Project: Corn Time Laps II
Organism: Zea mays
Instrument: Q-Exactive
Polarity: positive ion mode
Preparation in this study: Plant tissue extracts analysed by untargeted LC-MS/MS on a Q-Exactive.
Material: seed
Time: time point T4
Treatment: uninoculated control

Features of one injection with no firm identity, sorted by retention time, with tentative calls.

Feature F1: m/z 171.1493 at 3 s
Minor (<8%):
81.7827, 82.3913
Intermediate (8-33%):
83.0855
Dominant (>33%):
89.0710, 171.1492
Likely formula C9H18N2O ([M+H]+, ion C9H19N2O+).
Structure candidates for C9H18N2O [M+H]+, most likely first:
4% 2-amino-N-cyclohexylpropanamide, CC(N)C(=O)NC1CCCCC1
4% 2-(methylamino)-N-(1-methylcyclopentyl)acetamide, CNCC(=O)NC1(C)CCCC1
4% 1-Cyclohexyl-3-ethylurea, CCNC(=O)NC1CCCCC1
88% none of these
Assigned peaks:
171.1492: C9H19N2O+ precursor
89.0710: C3H9N2O+ loss of C6H10
83.0855: C6H11+ loss of C3H8N2O

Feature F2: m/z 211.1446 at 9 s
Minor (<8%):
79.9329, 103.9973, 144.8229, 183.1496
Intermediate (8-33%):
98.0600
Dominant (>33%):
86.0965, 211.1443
Tentatively Cyclo(proline-leucine), CC(C)CC1NC(=O)C2CCCN2C1=O or a related isomer (C11H18N2O2, [M+H]+). Class: Carboxylic acids and derivatives.
Structure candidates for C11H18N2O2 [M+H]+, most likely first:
42% Cyclo(proline-leucine), CC(C)CC1NC(=O)C2CCCN2C1=O
58% none of these
Assigned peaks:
211.1443: C11H19N2O2+ precursor
183.1496: C10H19N2O+ loss of CO
98.0600: C5H8NO+
86.0965: C5H12N+

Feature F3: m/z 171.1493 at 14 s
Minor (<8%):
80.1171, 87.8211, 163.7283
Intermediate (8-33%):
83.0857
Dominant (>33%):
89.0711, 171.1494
Likely formula C9H18N2O ([M+H]+, ion C9H19N2O+).
Structure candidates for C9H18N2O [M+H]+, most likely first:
4% 2-amino-N-cyclohexylpropanamide, CC(N)C(=O)NC1CCCCC1
4% 2-(methylamino)-N-(1-methylcyclopentyl)acetamide, CNCC(=O)NC1(C)CCCC1
4% 1-Cyclohexyl-3-ethylurea, CCNC(=O)NC1CCCCC1
88% none of these
Assigned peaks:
171.1494: C9H19N2O+ precursor
89.0711: C3H9N2O+ loss of C6H10
83.0857: C6H11+ loss of C3H8N2O

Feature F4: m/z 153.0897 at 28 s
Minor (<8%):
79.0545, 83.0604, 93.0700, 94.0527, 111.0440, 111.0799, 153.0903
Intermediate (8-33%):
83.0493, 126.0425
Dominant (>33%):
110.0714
Likely formula C9H12O2 ([M+H]+, ion C9H13O2+).

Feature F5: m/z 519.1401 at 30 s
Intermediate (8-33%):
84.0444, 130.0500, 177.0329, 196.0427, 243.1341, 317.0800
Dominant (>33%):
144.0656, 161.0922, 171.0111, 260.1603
Likely formula C19H26N4O11S ([M+H]+, ion C19H27N4O11S+). A better scan would help confirm this.
Assigned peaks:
317.0800: C12H17N2O6S+
260.1603: C11H22N3O4+
243.1341: C11H19N2O4+
196.0427: C9H10NO2S+
171.0111: C7H7O3S+
161.0922: C6H13N2O3+
144.0656: C6H10NO3+
130.0500: C5H8NO3+
84.0444: C4H6NO+

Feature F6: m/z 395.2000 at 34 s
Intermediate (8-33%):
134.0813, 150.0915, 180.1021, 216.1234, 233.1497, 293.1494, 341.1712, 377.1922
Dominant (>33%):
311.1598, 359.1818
Best ion formula, uncertain: C16H31N2O9+. A better scan would help confirm this.
Assigned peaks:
377.1922: C16H29N2O8+ loss of H2O
359.1818: C16H27N2O7+ loss of 2 H2O
341.1712: C16H25N2O6+ loss of 3 H2O
311.1598: C15H23N2O5+ loss of CH8O4
293.1494: C15H21N2O4+
233.1497: C10H21N2O4+
216.1234: C10H18NO4+
180.1021: C10H14NO2+
150.0915: C9H12NO+
134.0813: C5H12NO3+

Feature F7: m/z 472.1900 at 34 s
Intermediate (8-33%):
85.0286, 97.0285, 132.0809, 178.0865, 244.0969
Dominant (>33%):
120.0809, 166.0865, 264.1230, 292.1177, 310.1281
Small ions: 132.0809 C9H10N+, 120.0809 C8H10N+, 85.0286 C4H5O2+. Commonly read as 120.0809 (phenylalanine immonium), though other structures fit. No confident formula. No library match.

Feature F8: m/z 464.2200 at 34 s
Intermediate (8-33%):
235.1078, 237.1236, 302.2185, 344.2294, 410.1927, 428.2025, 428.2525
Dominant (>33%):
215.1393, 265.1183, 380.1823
No confident formula. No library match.

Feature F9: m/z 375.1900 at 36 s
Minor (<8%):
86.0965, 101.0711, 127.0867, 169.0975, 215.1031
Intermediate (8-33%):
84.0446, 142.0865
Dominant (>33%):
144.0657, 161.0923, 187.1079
Likely formula C15H26N4O7 ([M+H]+, ion C15H27N4O7+). A better scan would help confirm this.
Assigned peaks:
187.1079: C8H15N2O3+
169.0975: C8H13N2O2+
161.0923: C6H13N2O3+
144.0657: C6H10NO3+
142.0865: C7H12NO2+
127.0867: C6H11N2O+
101.0711: C4H9N2O+
86.0965: C5H12N+
84.0446: C4H6NO+

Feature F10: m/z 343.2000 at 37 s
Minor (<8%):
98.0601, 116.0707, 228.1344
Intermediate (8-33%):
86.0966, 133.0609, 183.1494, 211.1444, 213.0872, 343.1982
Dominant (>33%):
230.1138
Likely formula C15H26N4O5 ([M+H]+, ion C15H27N4O5+).
Structure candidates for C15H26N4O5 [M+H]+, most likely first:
9% Ile-Pro-Asn, CCC(C)C(N)C(=O)N1CCCC1C(=O)NC(CC(N)=O)C(=O)O
4% Ile-Asn-Pro, CCC(C)C(N)C(=O)NC(CC(N)=O)C(=O)N1CCCC1C(=O)O
3% Leu-Asn-Pro, CC(C)CC(N)C(=O)NC(CC(N)=O)C(=O)N1CCCC1C(=O)O
84% none of these
Assigned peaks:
343.1982: C15H27N4O5+ precursor
230.1138: C9H16N3O4+
213.0872: C9H13N2O4+
211.1444: C11H19N2O2+
183.1494: C10H19N2O+
133.0609: C4H9N2O3+
116.0707: C5H10NO2+
86.0966: C5H12N+

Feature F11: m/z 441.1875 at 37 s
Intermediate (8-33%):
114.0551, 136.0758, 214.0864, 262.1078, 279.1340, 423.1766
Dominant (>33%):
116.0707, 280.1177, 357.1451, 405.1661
Likely formula C20H28N2O9 ([M+H]+, ion C20H29N2O9+).
Structure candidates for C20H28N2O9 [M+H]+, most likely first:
9% O=C(CNC(Cc1ccc(O)cc1)C(=O)N1CCCC1C(=O)O)C(O)C(O)C(O)CO (in silico)
5% O=C(O)C1CCCN1C(=O)C(Cc1ccc(O)cc1)NCC1(O)OC(CO)C(O)C1O (in silico)
86% none of these
Assigned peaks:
423.1766: C20H27N2O8+ loss of H2O
405.1661: C20H25N2O7+ loss of 2 H2O
357.1451: C19H21N2O5+ loss of CH8O4
280.1177: C14H18NO5+
279.1340: C14H19N2O4+
262.1078: C14H16NO4+
214.0864: C13H12NO2+
136.0758: C8H10NO+
116.0707: C5H10NO2+
114.0551: C5H8NO2+

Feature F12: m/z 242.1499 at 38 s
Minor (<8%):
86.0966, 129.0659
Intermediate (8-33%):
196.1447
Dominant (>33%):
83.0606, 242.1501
Likely formula C11H19N3O3 ([M+H]+, ion C11H20N3O3+). Class: Carboxylic acids and derivatives.
Structure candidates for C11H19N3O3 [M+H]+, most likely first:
10% CCC(C)C(NC(=O)C1CCC(N)=N1)C(=O)O (in silico)
9% CC(C)CC(NC(=O)C1CCC(N)=N1)C(=O)O (in silico)
81% none of these
Assigned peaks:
242.1501: C11H20N3O3+ precursor
196.1447: C10H18N3O+ loss of CH2O2
129.0659: C5H9N2O2+
83.0606: C4H7N2+

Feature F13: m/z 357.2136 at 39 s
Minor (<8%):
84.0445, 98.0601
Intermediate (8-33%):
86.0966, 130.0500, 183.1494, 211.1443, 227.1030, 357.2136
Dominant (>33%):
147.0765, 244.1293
Tentatively Ile-Pro-Gln, CCC(C)C(N)C(=O)N1CCCC1C(=O)NC(CCC(N)=O)C(=O)O or a related isomer (C16H28N4O5, [M+H]+).
Structure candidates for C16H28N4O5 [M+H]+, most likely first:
38% Ile-Pro-Gln, CCC(C)C(N)C(=O)N1CCCC1C(=O)NC(CCC(N)=O)C(=O)O
20% Leu-Pro-Gln, CC(C)CC(N)C(=O)N1CCCC1C(=O)NC(CCC(N)=O)C(=O)O
42% none of these
Assigned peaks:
357.2136: C16H29N4O5+ precursor
244.1293: C10H18N3O4+
227.1030: C10H15N2O4+
211.1443: C11H19N2O2+
183.1494: C10H19N2O+
147.0765: C5H11N2O3+
130.0500: C5H8NO3+
86.0966: C5H12N+

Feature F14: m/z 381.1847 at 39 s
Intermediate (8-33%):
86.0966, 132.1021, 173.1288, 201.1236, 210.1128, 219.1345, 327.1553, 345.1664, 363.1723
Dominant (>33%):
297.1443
Likely formula C15H28N2O9 ([M+H]+, ion C15H29N2O9+). A better scan would help confirm this.
Assigned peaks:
345.1664: C15H25N2O7+ loss of 2 H2O
327.1553: C15H23N2O6+ loss of 3 H2O
297.1443: C14H21N2O5+ loss of CH8O4
219.1345: C9H19N2O4+
201.1236: C9H17N2O3+
173.1288: C8H17N2O2+
132.1021: C6H14NO2+
86.0966: C5H12N+

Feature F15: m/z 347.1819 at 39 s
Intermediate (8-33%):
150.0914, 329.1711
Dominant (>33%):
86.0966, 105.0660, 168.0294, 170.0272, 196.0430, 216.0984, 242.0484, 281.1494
Best ion formula, uncertain: C15H27N2O7+. Another ion of the same compound would help confirm this.
Assigned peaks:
329.1711: C15H25N2O6+ loss of H2O
281.1494: C14H21N2O4+ loss of CH6O3
168.0294: C7H6NO4+
150.0914: C9H12NO+
105.0660: C3H9N2O2+
86.0966: C5H12N+

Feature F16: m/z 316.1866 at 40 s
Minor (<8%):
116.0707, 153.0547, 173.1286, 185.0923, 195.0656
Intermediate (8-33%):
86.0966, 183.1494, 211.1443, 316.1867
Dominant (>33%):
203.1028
Tentatively Ile-Pro-Ser, CCC(C)C(N)C(=O)N1CCCC1C(=O)NC(CO)C(=O)O or a related isomer (C14H25N3O5, [M+H]+). Class: Polypeptides.
Structure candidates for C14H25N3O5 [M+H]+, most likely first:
25% Ile-Pro-Ser, CCC(C)C(N)C(=O)N1CCCC1C(=O)NC(CO)C(=O)O
20% Leu-Pro-Ser, CC(C)CC(N)C(=O)N1CCCC1C(=O)NC(CO)C(=O)O
55% none of these
Assigned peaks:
316.1867: C14H26N3O5+ precursor
211.1443: C11H19N2O2+
203.1028: C8H15N2O4+
183.1494: C10H19N2O+
153.0547: C8H9O3+
116.0707: C5H10NO2+
86.0966: C5H12N+

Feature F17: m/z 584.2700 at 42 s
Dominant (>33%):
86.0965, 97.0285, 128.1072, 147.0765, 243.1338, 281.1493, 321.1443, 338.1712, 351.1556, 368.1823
Small ions: 147.0765 C5H11N2O3+, 86.0965 C5H12N+. Commonly read as 86.0965 (leucine or isoleucine immonium), though other structures fit. No confident formula. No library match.

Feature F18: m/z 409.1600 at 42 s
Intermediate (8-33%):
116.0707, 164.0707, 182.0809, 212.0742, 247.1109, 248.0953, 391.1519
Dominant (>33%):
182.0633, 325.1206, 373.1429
Small ions: 116.0707 C5H10NO2+. No confident formula. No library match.

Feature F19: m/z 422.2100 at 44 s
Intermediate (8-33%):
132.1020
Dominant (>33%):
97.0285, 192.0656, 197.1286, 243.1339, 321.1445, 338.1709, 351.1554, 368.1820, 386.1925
Formula candidates: C19H37NO5PS+, score 0.08. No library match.

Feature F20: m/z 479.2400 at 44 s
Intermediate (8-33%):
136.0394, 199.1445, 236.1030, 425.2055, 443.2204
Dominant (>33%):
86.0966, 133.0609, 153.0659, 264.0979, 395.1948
Neutral losses: 2 H2O to 443.2204. Small ions: 86.0966 C5H12N+. Commonly read as 86.0966 (leucine or isoleucine immonium), though other structures fit. Formula candidates: C24H35N2O8+, score 0.08. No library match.

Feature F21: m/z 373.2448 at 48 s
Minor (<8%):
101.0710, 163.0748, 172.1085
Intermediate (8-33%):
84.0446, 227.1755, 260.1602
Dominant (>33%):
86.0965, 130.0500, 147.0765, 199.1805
Tentatively Ile-Ile-Gln, CCC(C)C(N)C(=O)NC(C(=O)NC(CCC(N)=O)C(=O)O)C(C)CC or a related isomer (C17H32N4O5, [M+H]+). Class: Polypeptides.
Structure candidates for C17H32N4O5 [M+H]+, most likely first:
12% Leu-Leu-Gln, CC(C)CC(N)C(=O)NC(CC(C)C)C(=O)NC(CCC(N)=O)C(=O)O
9% Ile-Ile-Gln, CCC(C)C(N)C(=O)NC(C(=O)NC(CCC(N)=O)C(=O)O)C(C)CC
8% Leu-Ile-Gln, CCC(C)C(NC(=O)C(N)CC(C)C)C(=O)NC(CCC(N)=O)C(=O)O
7% Ile-Leu-Gln, CCC(C)C(N)C(=O)NC(CC(C)C)C(=O)NC(CCC(N)=O)C(=O)O
64% none of these
Assigned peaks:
260.1602: C11H22N3O4+
227.1755: C12H23N2O2+
199.1805: C11H23N2O+
172.1085: C7H14N3O2+
163.0748: C10H11O2+
147.0765: C5H11N2O3+
130.0500: C5H8NO3+
101.0710: C4H9N2O+
86.0965: C5H12N+
84.0446: C4H6NO+

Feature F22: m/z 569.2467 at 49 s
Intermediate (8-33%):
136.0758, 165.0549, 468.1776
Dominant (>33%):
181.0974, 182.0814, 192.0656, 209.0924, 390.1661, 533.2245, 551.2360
Likely formula C25H36N4O11 ([M+H]+, ion C25H37N4O11+).
Structure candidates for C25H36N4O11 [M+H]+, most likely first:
11% NC(=O)CCC(NCC(=O)C(O)C(O)C(O)CO)C(=O)N1CCCC1C(=O)NC(Cc1ccc(O)cc1)C(=O)O (in silico)
89% none of these
Assigned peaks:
551.2360: C25H35N4O10+ loss of H2O
533.2245: C25H33N4O9+ loss of 2 H2O
468.1776: C24H26N3O7+
390.1661: C19H24N3O6+
209.0924: C10H13N2O3+
192.0656: C10H10NO3+
182.0814: C9H12NO3+
181.0974: C9H13N2O2+
165.0549: C9H9O3+
136.0758: C8H10NO+

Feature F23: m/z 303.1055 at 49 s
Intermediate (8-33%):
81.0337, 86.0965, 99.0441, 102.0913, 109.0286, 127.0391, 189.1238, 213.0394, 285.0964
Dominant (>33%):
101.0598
Neutral losses: H2O to 285.0964. Small ions: 109.0286 C6H5O2+, 86.0965 C5H12N+, 81.0337 C5H5O+. Commonly read as 86.0965 (leucine or isoleucine immonium), though other structures fit. No confident formula. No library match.

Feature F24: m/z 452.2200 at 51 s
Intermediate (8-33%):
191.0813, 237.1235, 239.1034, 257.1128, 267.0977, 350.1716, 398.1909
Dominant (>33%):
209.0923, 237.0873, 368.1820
No confident formula. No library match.

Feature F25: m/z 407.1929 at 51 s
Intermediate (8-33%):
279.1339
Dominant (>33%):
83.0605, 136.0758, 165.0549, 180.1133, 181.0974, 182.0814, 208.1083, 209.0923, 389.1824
Tentatively Gln-Pro-Tyr, NC(=O)CCC(N)C(=O)N1CCCC1C(=O)NC(Cc1ccc(O)cc1)C(=O)O or a related isomer (C19H26N4O6, [M+H]+).
Structure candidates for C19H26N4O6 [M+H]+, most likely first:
68% Gln-Pro-Tyr, NC(=O)CCC(N)C(=O)N1CCCC1C(=O)NC(Cc1ccc(O)cc1)C(=O)O
32% none of these
Assigned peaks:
389.1824: C19H25N4O5+ loss of H2O
279.1339: C14H19N2O4+
209.0923: C10H13N2O3+
208.1083: C10H14N3O2+
182.0814: C9H12NO3+
181.0974: C9H13N2O2+
180.1133: C9H14N3O+
165.0549: C9H9O3+
136.0758: C8H10NO+
83.0605: C4H7N2+

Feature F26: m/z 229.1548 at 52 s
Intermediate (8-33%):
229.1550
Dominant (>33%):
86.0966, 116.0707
Likely formula C11H20N2O3 ([M+H]+, ion C11H21N2O3+). Class: Carboxylic acids and derivatives.
Structure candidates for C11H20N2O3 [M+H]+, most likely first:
29% H-Ile-Pro-OH, CCC(C)C(N)C(=O)N1CCCC1C(=O)O
17% Leucylproline, CC(C)CC(N)C(=O)N1CCCC1C(=O)O
54% none of these
Assigned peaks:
229.1550: C11H21N2O3+ precursor
116.0707: C5H10NO2+
86.0966: C5H12N+

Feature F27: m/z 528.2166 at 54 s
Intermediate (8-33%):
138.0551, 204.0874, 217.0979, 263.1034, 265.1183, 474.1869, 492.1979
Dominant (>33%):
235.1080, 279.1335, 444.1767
Best ion formula, uncertain: C21H35N3NaO11+. Another ion of the same compound would help confirm this.
Assigned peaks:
279.1335: C14H19N2O4+
265.1183: C13H17N2O4+
235.1080: C12H15N2O3+
204.0874: C8H14NO5+
138.0551: C7H8NO2+

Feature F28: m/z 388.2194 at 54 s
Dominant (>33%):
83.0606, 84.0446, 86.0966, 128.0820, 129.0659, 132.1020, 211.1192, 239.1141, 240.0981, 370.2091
Tentatively Gln-Gln-Ile, CCC(C)C(NC(=O)C(CCC(N)=O)NC(=O)C(N)CCC(N)=O)C(=O)O or a related isomer (C16H29N5O6, [M+H]+).
Structure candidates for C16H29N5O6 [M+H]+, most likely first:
28% Gln-Gln-Leu, CC(C)CC(NC(=O)C(CCC(N)=O)NC(=O)C(N)CCC(N)=O)C(=O)O
15% Gln-Gln-Ile, CCC(C)C(NC(=O)C(CCC(N)=O)NC(=O)C(N)CCC(N)=O)C(=O)O
57% none of these
Assigned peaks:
370.2091: C16H28N5O5+ loss of H2O
240.0981: C10H14N3O4+
239.1141: C10H15N4O3+
211.1192: C9H15N4O2+
132.1020: C6H14NO2+
129.0659: C5H9N2O2+
128.0820: C5H10N3O+
86.0966: C5H12N+
84.0446: C4H6NO+
83.0606: C4H7N2+

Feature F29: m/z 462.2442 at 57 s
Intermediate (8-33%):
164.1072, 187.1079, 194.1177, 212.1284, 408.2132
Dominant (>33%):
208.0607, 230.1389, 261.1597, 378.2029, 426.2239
Likely formula C20H35N3O9 ([M+H]+, ion C20H36N3O9+). Class: Carboxylic acids and derivatives. A better scan would help confirm this.
Structure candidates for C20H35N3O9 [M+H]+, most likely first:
7% CCC(C)C(NCC(=O)C(O)C(O)C(O)CO)C(=O)N1CCCC1C(=O)NC(C)C(=O)O (in silico)
7% CC(C)CC(NCC(=O)C(O)C(O)C(O)CO)C(=O)N1CCCC1C(=O)NC(C)C(=O)O (in silico)
86% none of these
Assigned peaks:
426.2239: C20H32N3O7+ loss of 2 H2O
408.2132: C20H30N3O6+ loss of 3 H2O
378.2029: C19H28N3O5+ loss of CH8O4
230.1389: C11H20NO4+
212.1284: C11H18NO3+
208.0607: C10H10NO4+
194.1177: C11H16NO2+
187.1079: C8H15N2O3+
164.1072: C10H14NO+

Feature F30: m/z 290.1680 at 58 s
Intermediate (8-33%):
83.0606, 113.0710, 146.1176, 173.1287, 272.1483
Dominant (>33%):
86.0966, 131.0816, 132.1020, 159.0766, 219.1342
Likely formula C12H23N3O5 ([M+H]+, ion C12H24N3O5+).
Structure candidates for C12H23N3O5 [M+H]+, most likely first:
13% Ser-Ala-Leu, CC(C)CC(NC(=O)C(C)NC(=O)C(N)CO)C(=O)O
87% none of these
Assigned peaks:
219.1342: C9H19N2O4+ loss of C3H5NO
173.1287: C8H17N2O2+
159.0766: C6H11N2O3+
146.1176: C7H16NO2+
132.1020: C6H14NO2+
131.0816: C5H11N2O2+
113.0710: C5H9N2O+
86.0966: C5H12N+
83.0606: C4H7N2+

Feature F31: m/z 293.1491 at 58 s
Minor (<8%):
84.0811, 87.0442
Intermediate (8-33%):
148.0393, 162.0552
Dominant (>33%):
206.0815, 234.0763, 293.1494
Neutral losses: C3H9N to 234.0763. Formula candidates: C15H21N2O4+, score 0.89. If right, neutral C15H20N2O4, [M+H]+. If C15H21N2O4+: fragments: 234.0763 C12H12NO4+, 206.0815 C11H12NO3+, 162.0552 C9H8NO2+, 148.0393 C8H6NO2+. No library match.

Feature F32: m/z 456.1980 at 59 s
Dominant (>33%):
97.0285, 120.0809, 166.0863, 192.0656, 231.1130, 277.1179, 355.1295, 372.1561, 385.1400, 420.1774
Reads as metal adduct ion.

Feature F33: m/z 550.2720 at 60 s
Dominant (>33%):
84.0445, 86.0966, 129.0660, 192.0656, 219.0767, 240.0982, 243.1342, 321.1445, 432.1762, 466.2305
Best ion formula, uncertain: C22H40N5O11+. A better scan would help confirm this.
Assigned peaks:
432.1762: C21H26N3O7+
243.1342: C11H19N2O4+
240.0982: C10H14N3O4+
219.0767: C11H11N2O3+
192.0656: C10H10NO3+
129.0660: C5H9N2O2+
86.0966: C5H12N+
84.0445: C4H6NO+

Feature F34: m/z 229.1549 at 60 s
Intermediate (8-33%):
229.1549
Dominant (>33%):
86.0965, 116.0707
Tentatively H-Ile-Pro-OH, CCC(C)C(N)C(=O)N1CCCC1C(=O)O or a related isomer (C11H20N2O3, [M+H]+). Class: Carboxylic acids and derivatives.
Structure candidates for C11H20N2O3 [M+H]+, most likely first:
47% H-Ile-Pro-OH, CCC(C)C(N)C(=O)N1CCCC1C(=O)O
22% Leucylproline, CC(C)CC(N)C(=O)N1CCCC1C(=O)O
31% none of these
Assigned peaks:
229.1549: C11H21N2O3+ precursor
116.0707: C5H10NO2+
86.0965: C5H12N+
